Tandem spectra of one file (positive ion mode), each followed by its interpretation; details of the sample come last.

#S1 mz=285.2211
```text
- 67.058; 4
- 91.056; 7
- 95.085; 4 (C7H11+ (loss of C13H18O))
- 105.069; 3 (C8H9+ (loss of C12H20O))
- 117.068; 7
- 119.086; 6 (C9H11+ (loss of C11H18O))
- 123.116; 4 (C9H15+ (loss of C11H14O))
- 129.069; 6 (C10H9+ (loss of C10H20O))
- 131.086; 14 (C10H11+ (loss of C10H18O))
- 143.085; 7 (C11H11+ (loss of C9H18O))
- 145.101; 8 (C11H13+ (loss of C9H16O))
- 147.117; 4 (C11H15+ (loss of C9H14O))
- 149.132; 4 (C11H17+ (loss of C9H12O))
- 157.102; 5 (C12H13+ (loss of C8H16O))
- 159.115; 11
- 165.004; 7
- 171.118; 3
- 173.129; 10
- 183.112; 5
- 185.130; 6
- 199.145; 5
- 201.163; 43 (C15H21+ (loss of C5H8O))
- 215.139; 4
- 225.186; 3
- 229.207; 10
- 257.228; 6
- 267.211; 39 (C20H27+ (loss of H2O))
- 285.221; 100 (precursor)
```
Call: Tentatively the lipid FA 20:5 (C20H30O2, [M+H-H2O]+). Retention 10.0 min.

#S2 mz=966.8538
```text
- 88.112; 10
- 521.458; 1
- 523.474; 1
- 543.441; 1 (C35H59O4+)
- 545.459; 1
- 547.474; 1
- 549.491; 1
- 569.455; 2 (C37H61O4+)
- 571.473; 1 (C37H63O4+)
- 575.505; 3
- 577.521; 3
- 597.490; 1 (C39H65O4+)
- 599.506; 1
- 625.523; 1
- 655.566; 1 (C43H75O4+)
- 825.699; 16 (C53H93O6+ (loss of C9H19N))
- 906.689; 1
- 928.708; 1
- 949.783; 1
- 963.712; 1
- 966.847; 100 (precursor)
```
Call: Ion formula probably C62H112NO6+. Retention 10.1 min.

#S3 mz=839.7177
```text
- 211.203; 1
- 239.235; 2 (C16H31O+)
- 265.252; 1 (C18H33O+)
- 313.275; 1 (C19H37O3+)
- 521.457; 2 (C33H61O4+)
- 523.472; 16
- 549.487; 18
- 550.491; 1
- 551.503; 9 (C35H67O4+)
- 557.455; 1
- 559.472; 1
- 577.520; 16 (C37H69O4+)
- 579.523; 1
- 580.543; 1
- 583.476; 1
- 583.531; 1 (C36H71O5+)
- 605.544; 1 (C37H74NaO4+)
- 839.714; 100 (precursor)
```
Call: Ion formula probably C52H96NaO6+. Retention 10.3 min.

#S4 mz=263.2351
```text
- 67.055; 13
- 69.071; 3
- 79.056; 5
- 81.071; 14 (C6H9+ (loss of C12H22O))
- 83.087; 3
- 91.054; 5 (C7H7+ (loss of C11H24O))
- 93.070; 5 (C7H9+ (loss of C11H22O))
- 95.086; 14 (C7H11+ (loss of C11H20O))
- 105.070; 3 (C8H9+ (loss of C10H22O))
- 107.086; 2 (C8H11+ (loss of C10H20O))
- 109.101; 7 (C8H13+ (loss of C10H18O))
- 111.082; 3
- 119.085; 5 (C9H11+ (loss of C9H20O))
- 121.100; 6 (C9H13+ (loss of C9H18O))
- 123.117; 6 (C9H15+ (loss of C9H16O))
- 133.101; 7 (C10H13+ (loss of C8H18O))
- 135.116; 3 (C10H15+ (loss of C8H16O))
- 137.095; 3 (C9H13O+ (loss of C9H18))
- 147.116; 5 (C11H15+ (loss of C7H16O))
- 149.132; 4 (C11H17+ (loss of C7H14O))
- 155.143; 4 (C10H19O+ (loss of C8H12))
- 161.132; 6 (C12H17+ (loss of C6H14O))
- 163.148; 4 (C12H19+ (loss of C6H12O))
- 165.163; 5 (C12H21+ (loss of C6H10O))
- 175.148; 3 (C13H19+ (loss of C5H12O))
- 189.164; 3 (C14H21+ (loss of C4H10O))
- 245.226; 36 (C18H29+ (loss of H2O))
- 263.237; 100 (precursor)
```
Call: The ion is C18H31O+. Retention 10.4 min.

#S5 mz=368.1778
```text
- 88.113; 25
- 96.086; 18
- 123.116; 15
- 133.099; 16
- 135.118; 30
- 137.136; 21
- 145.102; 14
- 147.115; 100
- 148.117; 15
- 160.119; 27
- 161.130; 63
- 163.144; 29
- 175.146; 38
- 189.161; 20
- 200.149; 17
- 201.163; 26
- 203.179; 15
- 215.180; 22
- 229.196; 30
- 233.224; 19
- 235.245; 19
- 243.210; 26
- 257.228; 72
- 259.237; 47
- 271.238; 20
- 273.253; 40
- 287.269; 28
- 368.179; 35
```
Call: Small ions: 163.144 C7H19N2O2+, 123.116 C9H15+. Formula: undetermined. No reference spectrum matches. Retention 10.6 min.

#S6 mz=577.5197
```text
- 55.056; 2
- 57.072; 4
- 67.056; 3
- 69.071; 4
- 71.087; 4
- 81.071; 5 (C6H9+)
- 83.086; 5 (C6H11+)
- 85.102; 3 (C6H13+)
- 93.070; 1 (C7H9+)
- 95.086; 7 (C7H11+)
- 97.101; 4 (C7H13+)
- 109.101; 5 (C8H13+)
- 111.117; 2 (C8H15+)
- 121.101; 5 (C9H13+)
- 123.116; 5 (C9H15+)
- 135.116; 6 (C10H15+)
- 137.132; 2 (C10H17+)
- 149.132; 3 (C11H17+)
- 151.147; 2 (C11H19+)
- 163.147; 1 (C12H19+)
- 165.163; 2 (C12H21+)
- 221.226; 1 (C16H29+)
- 239.237; 11 (C16H31O+)
- 247.242; 5 (C18H31+)
- 265.253; 13 (C18H33O+)
- 313.274; 2 (C19H37O3+)
- 575.667; 7
- 577.520; 100 (precursor)
```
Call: Ion formula probably C37H69O4+. Retention 10.6 min.

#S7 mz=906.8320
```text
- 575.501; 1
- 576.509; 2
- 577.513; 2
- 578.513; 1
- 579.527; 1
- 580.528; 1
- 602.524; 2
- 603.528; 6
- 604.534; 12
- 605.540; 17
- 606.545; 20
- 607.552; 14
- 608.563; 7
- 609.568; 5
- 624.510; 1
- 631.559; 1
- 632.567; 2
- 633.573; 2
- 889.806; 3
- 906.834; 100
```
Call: Precursor loses NH3 to 889.806. Formula: undetermined. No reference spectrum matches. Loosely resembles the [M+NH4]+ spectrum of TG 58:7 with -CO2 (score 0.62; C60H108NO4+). Retention 10.7 min.

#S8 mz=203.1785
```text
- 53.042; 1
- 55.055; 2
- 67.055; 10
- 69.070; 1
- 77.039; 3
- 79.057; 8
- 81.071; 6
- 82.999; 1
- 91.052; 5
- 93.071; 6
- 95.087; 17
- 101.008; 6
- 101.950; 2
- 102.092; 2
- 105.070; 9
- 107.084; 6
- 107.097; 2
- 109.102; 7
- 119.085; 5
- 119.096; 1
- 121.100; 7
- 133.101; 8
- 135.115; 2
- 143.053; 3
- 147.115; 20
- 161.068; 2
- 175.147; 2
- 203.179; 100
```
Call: Precursor loses C4H8 to 147.115. Small ions: 133.101 C10H13+, 121.100 C9H13+, 119.085 C9H11+, 109.102 C8H13+, 105.070 C8H9+, 81.071 C6H9+, 77.039 C6H5+, 67.055 C5H7+. Formula: undetermined. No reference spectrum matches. Retention 10.7 min.

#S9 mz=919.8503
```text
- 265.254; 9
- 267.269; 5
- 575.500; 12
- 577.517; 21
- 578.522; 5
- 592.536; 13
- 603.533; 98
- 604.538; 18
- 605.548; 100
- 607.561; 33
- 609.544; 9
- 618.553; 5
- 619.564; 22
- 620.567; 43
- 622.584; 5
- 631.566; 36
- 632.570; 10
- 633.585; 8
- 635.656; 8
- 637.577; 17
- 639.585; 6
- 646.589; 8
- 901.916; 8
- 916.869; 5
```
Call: Ion formula probably C58H112NO6+. Retention 10.8 min.

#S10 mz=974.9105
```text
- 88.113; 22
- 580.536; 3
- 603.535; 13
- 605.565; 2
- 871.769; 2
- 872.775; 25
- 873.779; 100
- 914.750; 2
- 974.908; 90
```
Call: Ion formula probably C62H120NO6+. A better scan would help confirm this. Retention 10.9 min.

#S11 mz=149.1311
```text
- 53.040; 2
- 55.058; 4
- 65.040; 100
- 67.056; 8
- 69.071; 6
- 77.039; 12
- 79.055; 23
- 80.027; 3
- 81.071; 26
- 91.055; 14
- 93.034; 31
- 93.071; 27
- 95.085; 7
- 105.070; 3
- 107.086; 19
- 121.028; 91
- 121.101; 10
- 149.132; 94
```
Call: Small ions: 121.101 C9H13+, 107.086 C8H11+, 95.085 C7H11+, 91.055 C7H7+, 77.039 C6H5+, 69.071 C5H9+. Formula: undetermined. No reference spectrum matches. Retention 10.9 min.

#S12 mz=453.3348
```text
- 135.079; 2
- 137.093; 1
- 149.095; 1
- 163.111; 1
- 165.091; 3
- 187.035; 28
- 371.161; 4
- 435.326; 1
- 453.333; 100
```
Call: Tentative formulas, best first: C28H46NaO3+ (72% of fragment height). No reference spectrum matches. Retention 11.3 min.

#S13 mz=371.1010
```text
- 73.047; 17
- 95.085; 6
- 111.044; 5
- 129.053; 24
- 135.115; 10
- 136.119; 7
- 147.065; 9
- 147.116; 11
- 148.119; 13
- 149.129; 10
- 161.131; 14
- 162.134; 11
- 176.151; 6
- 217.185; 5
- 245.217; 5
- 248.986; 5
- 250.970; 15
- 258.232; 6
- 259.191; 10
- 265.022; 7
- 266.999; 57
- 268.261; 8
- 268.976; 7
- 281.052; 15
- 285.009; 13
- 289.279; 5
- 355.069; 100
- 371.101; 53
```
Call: Small ions: 147.116 C11H15+, 111.044 C6H7O2+, 95.085 C7H11+. Formula: undetermined. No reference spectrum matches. Retention 11.5 min.

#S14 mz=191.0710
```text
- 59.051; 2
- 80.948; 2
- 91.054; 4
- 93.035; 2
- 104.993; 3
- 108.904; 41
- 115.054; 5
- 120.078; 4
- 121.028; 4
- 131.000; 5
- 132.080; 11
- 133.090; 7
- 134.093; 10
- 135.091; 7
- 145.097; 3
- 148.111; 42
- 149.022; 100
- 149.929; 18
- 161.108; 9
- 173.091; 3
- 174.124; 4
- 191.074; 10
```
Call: Precursor loses C3H6 to 149.022. Small ions: 115.054 C9H7+. Formula: undetermined. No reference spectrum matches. Retention 12.3 min.

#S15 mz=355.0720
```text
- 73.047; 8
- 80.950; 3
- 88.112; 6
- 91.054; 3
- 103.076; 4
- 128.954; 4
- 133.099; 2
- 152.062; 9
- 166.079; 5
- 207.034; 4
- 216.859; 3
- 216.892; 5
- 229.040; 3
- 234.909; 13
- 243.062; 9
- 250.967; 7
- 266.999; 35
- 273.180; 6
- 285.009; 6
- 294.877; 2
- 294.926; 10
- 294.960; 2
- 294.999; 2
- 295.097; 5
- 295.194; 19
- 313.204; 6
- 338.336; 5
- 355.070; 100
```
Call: Small ions: 103.076 C5H11O2+, 91.054 C7H7+, 88.112 C5H14N+. Formula: undetermined. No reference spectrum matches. Retention 12.4 min.

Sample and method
Run type: pooled QC
Method: QTOF positive mode
Study: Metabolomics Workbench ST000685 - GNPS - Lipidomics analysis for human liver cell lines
